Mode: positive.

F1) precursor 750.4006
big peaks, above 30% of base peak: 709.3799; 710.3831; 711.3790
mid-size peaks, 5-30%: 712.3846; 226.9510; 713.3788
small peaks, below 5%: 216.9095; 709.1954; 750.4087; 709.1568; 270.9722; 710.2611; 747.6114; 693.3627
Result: Candidate ion formulas, none certain: C37H61NNaO13+ 0.10. RT = 639 s

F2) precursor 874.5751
big peaks, above 30% of base peak: 544.3073 [C31H46NO5S+]; 562.3204 [C31H48NO6S+]; 545.3144
mid-size peaks, 5-30%: 563.3240; 544.2311; 148.0014; 546.3137 [C27H48NO8S+]; 580.3295 [C31H50NO7S+]; 146.9804; 581.3235; 526.2921; 542.2467; 216.9238; 200.9487
Result: Tentatively CC(CCC(=O)OC1CCC2(C)C(C1)CC(O)C1C2CCC2(C)C(C(C)CCC(=O)NCCS(=O)(=O)O)CCC12)C1CCC2C3C(O)CC4CC(O)CCC4(C)C3CCC12C or a related isomer (C50H83NO9S, [M+H]+). Class: Steroids and steroid derivatives. This scan alone may not settle the call. RT = 502 s.
Chance of each structure for C50H83NO9S [M+H]+: CC(CCC(=O)OC1CCC2(C)C(CCC3C2CC(O)C2(C)C(C(C)CCC(=O)NCCS(=O)(=O)O)CCC32)C1)C1CCC2C3C(O)CC4CC(O)CCC4(C)C3CCC12C: 0.17; CC(CCC(=O)OC1CCC2(C)C(C1)CC(O)C1C2CCC2(C)C(C(C)CCC(=O)NCCS(=O)(=O)O)CCC12)C1CCC2C3C(O)CC4CC(O)CCC4(C)C3CCC12C: 0.13; CC(CCC(=O)OC1CCC2(C)C(CCC3C2CC(O)C2(C)C(C(C)CCC(=O)NCCS(=O)(=O)O)CCC32)C1)C1CCC2C3CCC4CC(O)CCC4(C)C3CC(O)C12C (in silico): 0.03; none of these: 0.67

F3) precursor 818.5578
big peaks, above 30% of base peak: 544.3062 [C27H47NO8P+]; 148.0033
mid-size peaks, 5-30%: 184.0742; 545.3112; 526.3027; 527.2952; 562.3159; 800.5471; 546.3186; 146.9810 [C2H5NaO4P+]
small peaks, below 5%: 185.0733; 801.5488; 522.3156; 204.0253
Result: Best ion formula, uncertain: C45H82NNaO8P+. RT = 511 s

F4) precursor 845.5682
big peaks, above 30% of base peak: 544.3060 [C27H47NO8P+]; 545.3092; 148.0030
mid-size peaks, 5-30%: 841.5422; 585.3017; 586.3043; 842.5367; 526.3024 [C29H46NNaO4P+]; 843.5580; 584.3000; 546.3127; 585.2347; 587.3088; 527.2971
Result: Best ion formula, uncertain: C46H83N2NaO8P+. This ion alone may not settle the call. RT = 548 s

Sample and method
Source given for the study: animalia
Acquired on: maXis
Preparation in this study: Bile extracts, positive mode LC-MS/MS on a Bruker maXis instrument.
Material: bile
Method: positive mode LC-MS/MS, maXis
Title: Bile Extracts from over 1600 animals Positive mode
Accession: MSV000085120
